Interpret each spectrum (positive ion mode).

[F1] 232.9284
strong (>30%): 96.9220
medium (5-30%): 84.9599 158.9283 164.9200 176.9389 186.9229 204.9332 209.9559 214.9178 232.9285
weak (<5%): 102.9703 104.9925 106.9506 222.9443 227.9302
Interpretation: Reads as inorganic or metal-containing ion. Elutes at 13 s.

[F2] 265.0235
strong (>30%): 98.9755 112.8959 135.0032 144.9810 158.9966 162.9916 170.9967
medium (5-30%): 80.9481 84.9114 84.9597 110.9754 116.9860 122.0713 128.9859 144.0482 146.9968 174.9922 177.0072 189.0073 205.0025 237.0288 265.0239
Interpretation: Likely calcium adduct ion: CaC7H13O8+. This scan alone may not settle the call. Elutes at 14 s.

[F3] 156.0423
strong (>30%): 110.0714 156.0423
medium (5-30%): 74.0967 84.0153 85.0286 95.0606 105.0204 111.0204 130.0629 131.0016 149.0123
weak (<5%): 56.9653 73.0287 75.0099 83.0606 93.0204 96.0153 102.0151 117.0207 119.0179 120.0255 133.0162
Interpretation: Precursor loses CH3NO to 111.0204. By mass alone: 85.0286 C4H5O2+. Elutes at 15 s.

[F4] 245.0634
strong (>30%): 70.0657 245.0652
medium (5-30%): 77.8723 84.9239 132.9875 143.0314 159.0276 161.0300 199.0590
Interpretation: Precursor loses CH2O2 to 199.0590. By mass alone: 70.0657 C4H8N+. Elutes at 18 s.

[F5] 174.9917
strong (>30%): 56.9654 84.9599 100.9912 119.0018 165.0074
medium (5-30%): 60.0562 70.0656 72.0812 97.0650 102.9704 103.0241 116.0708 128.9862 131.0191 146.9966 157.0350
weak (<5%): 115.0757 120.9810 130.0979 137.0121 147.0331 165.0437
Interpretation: Likely calcium adduct ion: CaC4H7O5+. Elutes at 19 s.

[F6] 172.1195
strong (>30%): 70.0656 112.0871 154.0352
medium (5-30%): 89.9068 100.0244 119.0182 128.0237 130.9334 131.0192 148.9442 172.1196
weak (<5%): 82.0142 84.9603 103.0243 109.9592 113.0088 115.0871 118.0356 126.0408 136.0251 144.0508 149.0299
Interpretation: Best ion formula, uncertain: C6H14N5O+. Elutes at 19 s.
Peaks: 70.0656: C4H8N+; 112.0871: C5H10N3+; 172.1196: C6H14N5O+ (precursor)
Chance of each structure for C6H13N5O [M+H]+: N=C(N)NCCCC(=N)C(N)=O (in silico) (0.05); Moroxydine, N=C(N=C(N)N)N1CCOCC1 (0.04); NC(N)=NCCCC(N)N=C=O (in silico) (0.03); not listed (0.88)

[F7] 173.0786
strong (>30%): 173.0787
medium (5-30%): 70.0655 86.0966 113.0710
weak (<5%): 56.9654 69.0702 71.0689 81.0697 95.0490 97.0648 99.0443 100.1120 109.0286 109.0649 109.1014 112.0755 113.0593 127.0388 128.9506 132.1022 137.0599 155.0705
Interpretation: By mass alone: 127.0388 C6H7O3+, 113.0710 C5H9N2O+, 99.0443 C5H7O2+, 70.0655 C4H8N+. Elutes at 22 s.

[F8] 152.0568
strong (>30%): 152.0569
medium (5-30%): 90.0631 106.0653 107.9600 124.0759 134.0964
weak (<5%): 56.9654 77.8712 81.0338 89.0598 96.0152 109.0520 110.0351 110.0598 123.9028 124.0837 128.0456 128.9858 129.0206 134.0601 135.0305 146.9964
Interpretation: Composition C5H6N5O+; not identified further. Elutes at 23 s.

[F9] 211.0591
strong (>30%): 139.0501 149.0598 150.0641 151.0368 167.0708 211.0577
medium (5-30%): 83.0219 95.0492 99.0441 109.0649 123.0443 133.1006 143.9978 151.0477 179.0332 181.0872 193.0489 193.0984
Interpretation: Precursor loses H2O to 193.0489, CH4O to 179.0332, C2H4O2 to 151.0368. By mass alone: 167.0708 C9H11O3+, 139.0501 C6H7N2O2+, 123.0443 C7H7O2+, 109.0649 C7H9O+, 99.0441 C5H7O2+, 95.0492 C6H7O+. Elutes at 23 s.

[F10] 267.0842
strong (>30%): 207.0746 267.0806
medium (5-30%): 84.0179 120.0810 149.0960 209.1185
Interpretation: By mass alone: 120.0810 C8H10N+. Elutes at 24 s.

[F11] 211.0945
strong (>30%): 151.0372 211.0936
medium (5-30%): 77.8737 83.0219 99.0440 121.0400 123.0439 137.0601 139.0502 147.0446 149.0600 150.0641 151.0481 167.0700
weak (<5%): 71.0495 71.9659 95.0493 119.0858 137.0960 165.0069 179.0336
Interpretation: Composition C9H16NaO4+; not identified further. This ion alone may not settle the call. Elutes at 24 s.

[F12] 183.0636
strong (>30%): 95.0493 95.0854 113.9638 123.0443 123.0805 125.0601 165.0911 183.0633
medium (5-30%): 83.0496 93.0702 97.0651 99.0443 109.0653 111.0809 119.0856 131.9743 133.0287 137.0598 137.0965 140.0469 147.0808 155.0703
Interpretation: By mass alone: 155.0703 C8H11O3+, 137.0598 C8H9O2+, 125.0601 C7H9O2+, 123.0805 C8H11O+, 123.0443 C7H7O2+, 111.0809 C7H11O+, 99.0443 C5H7O2+, 97.0651 C6H9O+, 95.0854 C7H11+, 95.0493 C6H7O+, 93.0702 C7H9+, 83.0496 C5H7O+. Elutes at 25 s.

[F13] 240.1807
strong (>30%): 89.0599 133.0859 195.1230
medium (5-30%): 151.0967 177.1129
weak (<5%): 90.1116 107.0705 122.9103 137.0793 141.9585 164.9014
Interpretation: Likely 3,6,9,12-Tetraoxatetradecan-1-ol, CCOCCOCCOCCOCCO (C10H22O5, [M+NH4]+). Elutes at 26 s.
Peaks: 89.0599: C4H9O2+; 107.0705: C4H11O3+ (piece *OCCOCCO); 151.0967: C6H15O4+ (piece *OCCOCCOCCO); 177.1129: C8H17O4+; 195.1230: C8H19O5+
Chance of each structure for C10H22O5 [M+NH4]+: 3,6,9,12-Tetraoxatetradecan-1-ol, CCOCCOCCOCCOCCO (0.72); not listed (0.28)

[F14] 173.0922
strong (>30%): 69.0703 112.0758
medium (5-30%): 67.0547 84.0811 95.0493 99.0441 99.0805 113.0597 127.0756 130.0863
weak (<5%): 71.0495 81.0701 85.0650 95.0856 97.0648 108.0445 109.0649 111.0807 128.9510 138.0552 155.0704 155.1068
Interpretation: C7H13N2O3+; most likely C7H12N2O3 as [M+H]+. No structure assigned. Elutes at 27 s.
Peaks: 67.0547: C5H7+; 69.0703: C5H9+; 81.0701: C6H9+; 84.0811: C5H10N+; 85.0650: C5H9O+; 95.0493: C6H7O+; 97.0648: C6H9O+; 99.0441: C5H7O2+; 99.0805: C6H11O+; 112.0758: C6H10NO+; 113.0597: C6H9O2+; 130.0863: C6H12NO2+

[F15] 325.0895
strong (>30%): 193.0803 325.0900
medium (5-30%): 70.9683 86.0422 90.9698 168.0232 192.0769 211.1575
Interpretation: Composition C13H18NaO8+; not identified further. This ion alone may not settle the call. Elutes at 28 s.

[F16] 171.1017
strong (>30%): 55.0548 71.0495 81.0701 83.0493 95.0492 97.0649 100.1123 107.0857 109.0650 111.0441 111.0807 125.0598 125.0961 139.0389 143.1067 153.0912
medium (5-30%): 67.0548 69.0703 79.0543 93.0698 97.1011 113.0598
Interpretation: Precursor loses H2O to 153.0912, CH2O2 to 125.0961, C2H6O to 125.0598, C2H4O2 to 111.0807. By mass alone: 153.0912 C9H13O2+, 143.1067 C8H15O2+, 125.0961 C8H13O+, 125.0598 C7H9O2+, 113.0598 C6H9O2+, 111.0807 C7H11O+, 111.0441 C6H7O2+, 109.0650 C7H9O+, 107.0857 C8H11+, 97.1011 C7H13+, 97.0649 C6H9O+, 95.0492 C6H7O+, 93.0698 C7H9+, 83.0493 C5H7O+, 81.0701 C6H9+, 79.0543 C6H7+, 71.0495 C4H7O+, 69.0703 C5H9+, 67.0548 C5H7+, 55.0548 C4H7+. Elutes at 28 s.

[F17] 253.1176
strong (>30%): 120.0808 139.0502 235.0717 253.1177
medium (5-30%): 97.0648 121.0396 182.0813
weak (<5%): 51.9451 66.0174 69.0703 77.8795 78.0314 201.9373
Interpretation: Best ion formula, uncertain: C12H17N2O4+. This scan alone may not settle the call. Elutes at 28 s.
Peaks: 69.0703: C5H9+; 97.0648: C6H9O+; 120.0808: C8H10N+; 121.0396: C6H5N2O+; 139.0502: C6H7N2O2+; 182.0813: C9H12NO3+; 253.1177: C12H17N2O4+ (precursor)

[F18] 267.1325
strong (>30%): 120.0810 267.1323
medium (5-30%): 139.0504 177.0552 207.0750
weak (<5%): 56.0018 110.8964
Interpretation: By mass alone: 139.0504 C6H7N2O2+, 120.0810 C8H10N+. Elutes at 28 s.

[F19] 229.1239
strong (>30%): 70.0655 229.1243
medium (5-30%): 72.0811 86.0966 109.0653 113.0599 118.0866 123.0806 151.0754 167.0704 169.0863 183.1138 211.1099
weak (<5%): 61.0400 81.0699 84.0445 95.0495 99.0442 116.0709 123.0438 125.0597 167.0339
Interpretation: By mass alone: 125.0597 C7H9O2+, 123.0806 C8H11O+, 123.0438 C7H7O2+, 109.0653 C7H9O+, 99.0442 C5H7O2+, 95.0495 C6H7O+, 81.0699 C6H9+. Elutes at 33 s.

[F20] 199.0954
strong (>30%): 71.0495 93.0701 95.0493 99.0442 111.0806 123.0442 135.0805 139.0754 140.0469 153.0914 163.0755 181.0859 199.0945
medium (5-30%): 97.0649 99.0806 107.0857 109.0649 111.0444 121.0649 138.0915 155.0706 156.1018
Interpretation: Precursor loses H2O to 181.0859, 2 H2O to 163.0755, C2H4O2 to 139.0754, CH2O2 + H2O to 135.0805. By mass alone: 155.0706 C8H11O3+, 153.0914 C9H13O2+, 138.0915 C8H12NO+, 135.0805 C9H11O+, 123.0442 C7H7O2+, 121.0649 C8H9O+, 111.0806 C7H11O+, 111.0444 C6H7O2+, 109.0649 C7H9O+, 107.0857 C8H11+, 99.0806 C6H11O+, 99.0442 C5H7O2+, 97.0649 C6H9O+, 95.0493 C6H7O+, 93.0701 C7H9+, 71.0495 C4H7O+. Elutes at 36 s.

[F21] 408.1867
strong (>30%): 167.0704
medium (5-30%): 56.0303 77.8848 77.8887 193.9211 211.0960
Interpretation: C17H30NO10+; most likely C17H26O10 as [M+NH4]+. No structure assigned. Elutes at 41 s.
Peaks: 167.0704: C9H11O3+; 211.0960: C11H15O4+
Chance of each structure for C17H26O10 [M+NH4]+: Todatriol glucoside, COc1cc(CC(O)COC2OC(CO)C(O)C(O)C2O)cc(O)c1OC (0.27); COc1cc(CC(O)COC2OC(CO)C(O)C(O)C2O)cc(OC)c1O (0.06); COc1c(O)ccc(CC(O)COC2OC(CO)C(O)C(O)C2O)c1OC (0.04); not listed (0.63)

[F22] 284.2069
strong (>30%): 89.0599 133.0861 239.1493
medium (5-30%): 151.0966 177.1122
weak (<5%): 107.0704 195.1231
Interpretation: Tentatively 3,6,9,12,15-Pentaoxaheptadecan-1-ol, CCOCCOCCOCCOCCOCCO (C12H26O6, [M+NH4]+). Elutes at 50 s.
Peaks: 89.0599: C4H9O2+; 133.0861: C6H13O3+; 151.0966: C6H15O4+; 195.1231: C8H19O5+; 239.1493: C10H23O6+
Chance of each structure for C12H26O6 [M+NH4]+: 3,6,9,12,15-Pentaoxaheptadecan-1-ol, CCOCCOCCOCCOCCOCCO (0.55); not listed (0.45)

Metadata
Organism: Homo sapiens
Mass spectrometer: Q Exactive
Run details: material: skin swab
Title: Pharm vs Control Skin study
